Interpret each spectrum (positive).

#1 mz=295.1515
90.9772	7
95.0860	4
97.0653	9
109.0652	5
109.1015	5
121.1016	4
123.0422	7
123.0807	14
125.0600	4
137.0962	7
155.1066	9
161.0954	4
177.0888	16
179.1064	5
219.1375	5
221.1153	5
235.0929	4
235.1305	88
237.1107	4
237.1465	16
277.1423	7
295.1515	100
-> Tentative composition C14H24NaO5+. Elutes at 6.2 min.
Fragment ions: m/z 295.1515 precursor; m/z 277.1423 C14H22NaO4+ loss of H2O; m/z 237.1465 C12H22NaO3+ loss of C2H2O2; m/z 237.1107 C11H18NaO4+ loss of C3H6O; m/z 235.1305 C12H20NaO3+ loss of C2H4O2; m/z 221.1153 C11H18NaO3+ loss of C3H6O2; m/z 179.1064 C11H15O2+ loss of C3H9NaO3; m/z 177.0888 C9H14NaO2+ loss of C5H10O3; m/z 155.1066 C9H15O2+ loss of C5H9NaO3; m/z 125.0600 C7H9O2+ loss of C7H15NaO3; m/z 123.0422 C5H8NaO2+ loss of C9H16O3; m/z 109.1015 C8H13+ loss of C6H11NaO5; m/z 109.0652 C7H9O+ loss of C7H15NaO4; m/z 97.0653 C6H9O+ loss of C8H15NaO4; m/z 95.0860 C7H11+

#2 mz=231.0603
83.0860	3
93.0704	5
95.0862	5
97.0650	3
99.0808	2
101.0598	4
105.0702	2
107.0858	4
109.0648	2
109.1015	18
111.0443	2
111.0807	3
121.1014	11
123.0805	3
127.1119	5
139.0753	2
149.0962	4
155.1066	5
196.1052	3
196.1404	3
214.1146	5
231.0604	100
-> Small ions: 105.0702 C8H9+, 101.0598 C5H9O2+. Tentative formulas, best first: C11H16ClOS+, score 0.08. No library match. Elutes at 6.4 min.

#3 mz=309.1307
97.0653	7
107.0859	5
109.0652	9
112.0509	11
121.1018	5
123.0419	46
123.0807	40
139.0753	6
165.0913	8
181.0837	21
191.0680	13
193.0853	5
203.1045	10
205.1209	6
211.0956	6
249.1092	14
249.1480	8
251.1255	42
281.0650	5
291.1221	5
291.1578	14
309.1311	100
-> C14H22NaO6+; most likely C14H22O6 as [M+Na]+. No structure assigned. Elutes at 6.1 min.
Fragment ions: m/z 309.1311 precursor; m/z 291.1221 C14H20NaO5+ loss of H2O; m/z 251.1255 C12H20NaO4+ loss of C2H2O2; m/z 211.0956 C9H16NaO4+ loss of C5H6O2; m/z 205.1209 C11H18NaO2+ loss of C3H4O4; m/z 203.1045 C11H16NaO2+ loss of C3H6O4; m/z 191.0680 C9H12NaO3+ loss of C5H10O3; m/z 181.0837 C8H14NaO3+ loss of C6H8O3; m/z 165.0913 C10H13O2+ loss of C4H9NaO4; m/z 139.0753 C8H11O2+ loss of C6H11NaO4; m/z 123.0419 C5H8NaO2+ loss of C9H14O4; m/z 109.0652 C7H9O+; m/z 107.0859 C8H11+; m/z 97.0653 C6H9O+

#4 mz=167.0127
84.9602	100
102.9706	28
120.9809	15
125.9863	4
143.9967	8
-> Reads as inorganic or metal-containing ion. Elutes at 6.7 min.

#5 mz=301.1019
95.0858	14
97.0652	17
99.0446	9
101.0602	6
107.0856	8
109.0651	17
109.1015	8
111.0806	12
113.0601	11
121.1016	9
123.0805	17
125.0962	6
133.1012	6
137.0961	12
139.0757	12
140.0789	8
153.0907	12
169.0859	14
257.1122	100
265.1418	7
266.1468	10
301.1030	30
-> Neutral losses: CO2 to 257.1122. Small ions: 139.0757 C8H11O2+, 133.1012 C10H13+, 113.0601 C6H9O2+, 111.0806 C7H11O+, 109.1015 C8H13+, 109.0651 C7H9O+, 107.0856 C8H11+, 101.0602 C5H9O2+, 99.0446 C5H7O2+, 97.0652 C6H9O+, 95.0858 C7H11+. No confident formula. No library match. Elutes at 6.5 min.

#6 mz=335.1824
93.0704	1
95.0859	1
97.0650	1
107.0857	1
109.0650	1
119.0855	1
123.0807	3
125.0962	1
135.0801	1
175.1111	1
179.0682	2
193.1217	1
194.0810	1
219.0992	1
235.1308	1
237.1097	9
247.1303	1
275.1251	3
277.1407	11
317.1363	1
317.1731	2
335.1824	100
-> C17H28NaO5+; most likely C17H28O5 as [M+Na]+. No structure assigned. Elutes at 6.8 min.
Fragment ions: m/z 335.1824 precursor; m/z 317.1731 C17H26NaO4+ loss of H2O; m/z 247.1303 C13H20NaO3+ loss of C4H8O2; m/z 237.1097 C11H18NaO4+ loss of C6H10O; m/z 235.1308 C12H20NaO3+ loss of C5H8O2; m/z 219.0992 C11H16NaO3+ loss of C6H12O2; m/z 179.0682 C8H12NaO3+ loss of C9H16O2; m/z 135.0801 C9H11O+; m/z 125.0962 C8H13O+; m/z 119.0855 C9H11+; m/z 109.0650 C7H9O+; m/z 107.0857 C8H11+; m/z 97.0650 C6H9O+; m/z 95.0859 C7H11+; m/z 93.0704 C7H9+

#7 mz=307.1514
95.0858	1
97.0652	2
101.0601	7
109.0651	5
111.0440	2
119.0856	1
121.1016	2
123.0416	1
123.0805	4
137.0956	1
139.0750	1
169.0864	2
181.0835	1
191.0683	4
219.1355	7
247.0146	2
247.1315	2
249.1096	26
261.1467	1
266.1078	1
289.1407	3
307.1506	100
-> Small ions: 169.0864 C9H13O3+, 111.0440 C6H7O2+, 109.0651 C7H9O+, 101.0601 C5H9O2+, 97.0652 C6H9O+, 95.0858 C7H11+. No confident formula. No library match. Elutes at 6.2 min.

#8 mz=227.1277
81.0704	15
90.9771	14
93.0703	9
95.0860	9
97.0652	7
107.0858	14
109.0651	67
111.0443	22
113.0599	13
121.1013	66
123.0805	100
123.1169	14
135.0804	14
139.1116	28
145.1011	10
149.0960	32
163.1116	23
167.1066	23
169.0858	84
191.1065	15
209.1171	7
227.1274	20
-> C12H19O4+; most likely C12H18O4 as [M+H]+. No structure assigned. Elutes at 6.6 min.
Fragment ions: m/z 227.1274 precursor; m/z 209.1171 C12H17O3+ loss of H2O; m/z 191.1065 C12H15O2+ loss of 2 H2O; m/z 169.0858 C9H13O3+ loss of C3H6O; m/z 167.1066 C10H15O2+ loss of C2H4O2; m/z 163.1116 C11H15O+ loss of CH2O2 + H2O; m/z 149.0960 C10H13O+ loss of C2H6O3; m/z 145.1011 C11H13+ loss of CH6O4; m/z 139.1116 C9H15O+ loss of C3H4O3; m/z 135.0804 C9H11O+ loss of C3H8O3; m/z 123.1169 C9H15+ loss of C3H4O4; m/z 113.0599 C6H9O2+ loss of C6H10O2; m/z 111.0443 C6H7O2+ loss of C6H12O2; m/z 109.0651 C7H9O+ loss of C5H10O3; m/z 107.0858 C8H11+ loss of C4H8O4; m/z 97.0652 C6H9O+ loss of C6H10O3; m/z 95.0860 C7H11+ loss of C5H8O4; m/z 93.0703 C7H9+ loss of C5H10O4; m/z 81.0704 C6H9+ loss of C6H10O4

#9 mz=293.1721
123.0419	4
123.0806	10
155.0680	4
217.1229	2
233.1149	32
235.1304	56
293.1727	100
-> Tentative composition C15H26NaO4+. Elutes at 6.7 min.
Fragment ions: m/z 293.1727 precursor; m/z 235.1304 C12H20NaO3+ loss of C3H6O; m/z 233.1149 C12H18NaO3+ loss of C3H8O; m/z 155.0680 C6H12NaO3+ loss of C9H14O; m/z 123.0419 C5H8NaO2+ loss of C10H18O2

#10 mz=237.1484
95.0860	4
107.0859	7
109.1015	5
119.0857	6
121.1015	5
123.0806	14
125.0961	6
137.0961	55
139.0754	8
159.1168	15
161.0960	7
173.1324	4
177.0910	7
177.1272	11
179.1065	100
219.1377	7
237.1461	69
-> Neutral losses: C2H4O2 to 177.1272. Small ions: 125.0961 C8H13O+, 119.0857 C9H11+, 107.0859 C8H11+. No confident formula. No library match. Elutes at 6.4 min.

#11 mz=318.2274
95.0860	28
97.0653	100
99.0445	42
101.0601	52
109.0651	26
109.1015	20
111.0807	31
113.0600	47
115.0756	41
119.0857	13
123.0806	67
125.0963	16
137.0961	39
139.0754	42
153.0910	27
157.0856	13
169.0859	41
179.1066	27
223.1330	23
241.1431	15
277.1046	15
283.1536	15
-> Tentative composition C16H32NO5+. Elutes at 6.3 min.
Fragment ions: m/z 223.1330 C13H19O3+ loss of C3H13NO2; m/z 169.0859 C9H13O3+ loss of C7H19NO2; m/z 157.0856 C8H13O3+ loss of C8H19NO2; m/z 153.0910 C9H13O2+ loss of C7H19NO3; m/z 139.0754 C8H11O2+ loss of C8H21NO3; m/z 125.0963 C8H13O+ loss of C8H19NO4; m/z 119.0857 C9H11+ loss of C7H21NO5; m/z 115.0756 C6H11O2+; m/z 113.0600 C6H9O2+; m/z 111.0807 C7H11O+; m/z 109.1015 C8H13+; m/z 109.0651 C7H9O+; m/z 101.0601 C5H9O2+; m/z 99.0445 C5H7O2+; m/z 97.0653 C6H9O+; m/z 95.0860 C7H11+

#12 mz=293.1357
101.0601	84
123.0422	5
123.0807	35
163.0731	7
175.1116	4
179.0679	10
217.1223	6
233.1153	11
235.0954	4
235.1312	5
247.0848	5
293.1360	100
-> Tentative composition C14H22NaO5+. Elutes at 6.2 min.
Fragment ions: m/z 293.1360 precursor; m/z 235.1312 C12H20NaO3+ loss of C2H2O2; m/z 235.0954 C11H16NaO4+ loss of C3H6O; m/z 233.1153 C12H18NaO3+ loss of C2H4O2; m/z 217.1223 C14H17O2+ loss of H5NaO3; m/z 179.0679 C8H12NaO3+ loss of C6H10O2; m/z 175.1116 C12H15O+ loss of C2H7NaO4; m/z 163.0731 C8H12NaO2+ loss of C6H10O3; m/z 123.0422 C5H8NaO2+ loss of C9H14O3; m/z 101.0601 C5H9O2+ loss of C9H13NaO3

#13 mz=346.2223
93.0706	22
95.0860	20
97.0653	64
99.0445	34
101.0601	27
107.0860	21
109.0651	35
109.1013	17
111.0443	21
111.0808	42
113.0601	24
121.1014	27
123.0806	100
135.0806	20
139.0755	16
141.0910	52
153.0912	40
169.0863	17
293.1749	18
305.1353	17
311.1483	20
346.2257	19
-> C17H32NO6+; most likely C17H28O6 as [M+NH4]+. No structure assigned. Elutes at 6.1 min.
Fragment ions: m/z 346.2257 precursor; m/z 293.1749 C17H25O4+ loss of 2 H2O + NH3; m/z 169.0863 C9H13O3+ loss of C8H19NO3; m/z 153.0912 C9H13O2+ loss of C8H19NO4; m/z 141.0910 C8H13O2+; m/z 139.0755 C8H11O2+; m/z 135.0806 C9H11O+; m/z 113.0601 C6H9O2+; m/z 111.0808 C7H11O+; m/z 111.0443 C6H7O2+; m/z 109.1013 C8H13+; m/z 109.0651 C7H9O+; m/z 107.0860 C8H11+; m/z 101.0601 C5H9O2+; m/z 99.0445 C5H7O2+; m/z 97.0653 C6H9O+; m/z 95.0860 C7H11+; m/z 93.0706 C7H9+

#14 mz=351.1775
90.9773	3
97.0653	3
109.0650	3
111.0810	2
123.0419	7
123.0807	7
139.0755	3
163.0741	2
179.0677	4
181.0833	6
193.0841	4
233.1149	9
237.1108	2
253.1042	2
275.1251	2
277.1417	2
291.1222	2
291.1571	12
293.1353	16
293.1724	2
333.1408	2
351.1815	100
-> Neutral losses: C2H4O2 to 291.1571. Small ions: 111.0810 C7H11O+, 109.0650 C7H9O+, 97.0653 C6H9O+. No confident formula. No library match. Elutes at 6.6 min.

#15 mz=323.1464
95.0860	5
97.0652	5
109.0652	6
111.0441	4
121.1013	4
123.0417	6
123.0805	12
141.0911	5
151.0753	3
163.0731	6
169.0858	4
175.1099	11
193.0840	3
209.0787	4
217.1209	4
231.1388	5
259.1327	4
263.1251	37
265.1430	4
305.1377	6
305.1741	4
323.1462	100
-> C15H24NaO6+; most likely C15H24O6 as [M+Na]+. No structure assigned. A better scan would help confirm this. Elutes at 6.5 min.
Fragment ions: m/z 323.1462 precursor; m/z 305.1377 C15H22NaO5+ loss of H2O; m/z 231.1388 C15H19O2+ loss of H5NaO4; m/z 217.1209 C12H18NaO2+ loss of C3H6O4; m/z 209.0787 C9H14NaO4+ loss of C6H10O2; m/z 193.0840 C9H14NaO3+ loss of C6H10O3; m/z 175.1099 C10H16NaO+ loss of C5H8O5; m/z 169.0858 C9H13O3+ loss of C6H11NaO3; m/z 163.0731 C8H12NaO2+ loss of C7H12O4; m/z 151.0753 C9H11O2+ loss of C6H13NaO4; m/z 141.0911 C8H13O2+ loss of C7H11NaO4; m/z 123.0417 C5H8NaO2+; m/z 111.0441 C6H7O2+; m/z 109.0652 C7H9O+; m/z 97.0652 C6H9O+; m/z 95.0860 C7H11+

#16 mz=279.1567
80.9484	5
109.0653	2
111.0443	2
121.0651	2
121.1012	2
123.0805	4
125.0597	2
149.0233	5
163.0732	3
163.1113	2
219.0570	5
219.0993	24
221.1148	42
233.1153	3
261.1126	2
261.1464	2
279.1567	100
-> C14H24NaO4+; most likely C14H24O4 as [M+Na]+. No structure assigned. Elutes at 6.1 min.
Fragment ions: m/z 279.1567 precursor; m/z 261.1464 C14H22NaO3+ loss of H2O; m/z 233.1153 C12H18NaO3+ loss of C2H6O; m/z 221.1148 C11H18NaO3+ loss of C3H6O; m/z 219.0993 C11H16NaO3+ loss of C3H8O; m/z 163.1113 C11H15O+ loss of C3H9NaO3; m/z 163.0732 C8H12NaO2+ loss of C6H12O2; m/z 125.0597 C7H9O2+ loss of C7H15NaO2; m/z 121.0651 C8H9O+ loss of C6H15NaO3; m/z 111.0443 C6H7O2+ loss of C8H17NaO2; m/z 109.0653 C7H9O+ loss of C7H15NaO3

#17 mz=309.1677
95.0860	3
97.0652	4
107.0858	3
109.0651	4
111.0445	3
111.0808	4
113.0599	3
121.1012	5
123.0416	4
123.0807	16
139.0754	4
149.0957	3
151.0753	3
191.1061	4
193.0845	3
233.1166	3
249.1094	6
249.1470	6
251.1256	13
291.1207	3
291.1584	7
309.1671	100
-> Neutral losses: H2O to 291.1584, C2H4O2 to 249.1470. Small ions: 113.0599 C6H9O2+, 111.0808 C7H11O+, 111.0445 C6H7O2+, 109.0651 C7H9O+, 107.0858 C8H11+, 97.0652 C6H9O+, 95.0860 C7H11+. Tentative formulas, best first: C15H26NaO5+, score 0.18. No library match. Elutes at 6.5 min.

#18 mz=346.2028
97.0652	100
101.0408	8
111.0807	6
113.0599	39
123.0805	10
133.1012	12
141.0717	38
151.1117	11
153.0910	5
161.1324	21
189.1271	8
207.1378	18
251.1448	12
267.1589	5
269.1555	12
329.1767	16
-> Neutral losses: NH3 to 329.1767. Small ions: 133.1012 C10H13+, 113.0599 C6H9O2+, 111.0807 C7H11O+, 97.0652 C6H9O+. No confident formula. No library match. Elutes at 6.4 min.

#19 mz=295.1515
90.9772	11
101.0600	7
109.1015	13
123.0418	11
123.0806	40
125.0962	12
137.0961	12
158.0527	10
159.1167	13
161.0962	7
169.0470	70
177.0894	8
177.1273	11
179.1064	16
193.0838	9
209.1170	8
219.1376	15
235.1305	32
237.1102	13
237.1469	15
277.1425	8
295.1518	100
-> Tentative composition C14H24NaO5+. Elutes at 6.7 min.
Fragment ions: m/z 295.1518 precursor; m/z 277.1425 C14H22NaO4+ loss of H2O; m/z 237.1469 C12H22NaO3+ loss of C2H2O2; m/z 237.1102 C11H18NaO4+ loss of C3H6O; m/z 235.1305 C12H20NaO3+ loss of C2H4O2; m/z 219.1376 C14H19O2+ loss of H5NaO3; m/z 209.1170 C12H17O3+ loss of C2H7NaO2; m/z 193.0838 C9H14NaO3+ loss of C5H10O2; m/z 179.1064 C11H15O2+ loss of C3H9NaO3; m/z 177.1273 C12H17O+ loss of C2H7NaO4; m/z 177.0894 C9H14NaO2+ loss of C5H10O3; m/z 169.0470 C6H10NaO4+ loss of C8H14O; m/z 161.0962 C11H13O+ loss of C3H11NaO4; m/z 159.1167 C12H15+ loss of C2H9NaO5; m/z 125.0962 C8H13O+ loss of C6H11NaO4; m/z 123.0418 C5H8NaO2+ loss of C9H16O3; m/z 109.1015 C8H13+ loss of C6H11NaO5; m/z 101.0600 C5H9O2+ loss of C9H15NaO3

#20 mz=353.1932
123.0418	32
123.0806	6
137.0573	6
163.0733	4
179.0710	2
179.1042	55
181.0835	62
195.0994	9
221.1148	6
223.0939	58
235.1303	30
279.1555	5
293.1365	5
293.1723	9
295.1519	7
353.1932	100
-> C17H30NaO6+; most likely C17H30O6 as [M+Na]+. No structure assigned. Elutes at 6.8 min.
Fragment ions: m/z 353.1932 precursor; m/z 295.1519 C14H24NaO5+ loss of C3H6O; m/z 293.1723 C15H26NaO4+ loss of C2H4O2; m/z 293.1365 C14H22NaO5+ loss of C3H8O; m/z 235.1303 C12H20NaO3+ loss of C5H10O3; m/z 223.0939 C10H16NaO4+ loss of C7H14O2; m/z 221.1148 C11H18NaO3+ loss of C6H12O3; m/z 195.0994 C9H16NaO3+ loss of C8H14O3; m/z 181.0835 C8H14NaO3+ loss of C9H16O3; m/z 179.1042 C9H16NaO2+ loss of C8H14O4; m/z 179.0710 C10H11O3+ loss of C7H19NaO3; m/z 163.0733 C8H12NaO2+ loss of C9H18O4; m/z 137.0573 C6H10NaO2+; m/z 123.0418 C5H8NaO2+

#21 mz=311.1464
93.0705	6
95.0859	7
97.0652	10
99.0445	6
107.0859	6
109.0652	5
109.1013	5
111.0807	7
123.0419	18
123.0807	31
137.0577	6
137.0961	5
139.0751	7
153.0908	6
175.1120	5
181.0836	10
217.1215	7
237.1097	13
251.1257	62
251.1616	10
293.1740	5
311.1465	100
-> Tentative composition C14H24NaO6+. This ion alone may not settle the call. Elutes at 6.5 min.
Fragment ions: m/z 311.1465 precursor; m/z 251.1257 C12H20NaO4+ loss of C2H4O2; m/z 237.1097 C11H18NaO4+ loss of C3H6O2; m/z 217.1215 C12H18NaO2+ loss of C2H6O4; m/z 181.0836 C8H14NaO3+ loss of C6H10O3; m/z 175.1120 C12H15O+ loss of C2H9NaO5; m/z 153.0908 C9H13O2+ loss of C5H11NaO4; m/z 139.0751 C8H11O2+ loss of C6H13NaO4; m/z 137.0577 C6H10NaO2+ loss of C8H14O4; m/z 123.0419 C5H8NaO2+ loss of C9H16O4; m/z 111.0807 C7H11O+; m/z 109.1013 C8H13+; m/z 109.0652 C7H9O+; m/z 107.0859 C8H11+; m/z 99.0445 C5H7O2+; m/z 97.0652 C6H9O+; m/z 95.0859 C7H11+; m/z 93.0705 C7H9+

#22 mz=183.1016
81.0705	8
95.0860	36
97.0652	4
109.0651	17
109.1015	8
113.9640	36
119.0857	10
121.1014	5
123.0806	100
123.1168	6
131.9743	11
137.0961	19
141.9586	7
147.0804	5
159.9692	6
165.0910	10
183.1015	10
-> C10H15O3+; most likely C10H14O3 as [M+H]+. No structure assigned. Elutes at 6.1 min.
Fragment ions: m/z 183.1015 precursor; m/z 165.0910 C10H13O2+ loss of H2O; m/z 147.0804 C10H11O+ loss of 2 H2O; m/z 119.0857 C9H11+ loss of CH2O2 + H2O; m/z 109.1015 C8H13+ loss of C2H2O3; m/z 109.0651 C7H9O+ loss of C3H6O2; m/z 97.0652 C6H9O+ loss of C4H6O2; m/z 95.0860 C7H11+ loss of C3H4O3; m/z 81.0705 C6H9+ loss of C4H6O3

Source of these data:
Instrument: Q Exactive
Method: positive mode
Run type: blank
Project: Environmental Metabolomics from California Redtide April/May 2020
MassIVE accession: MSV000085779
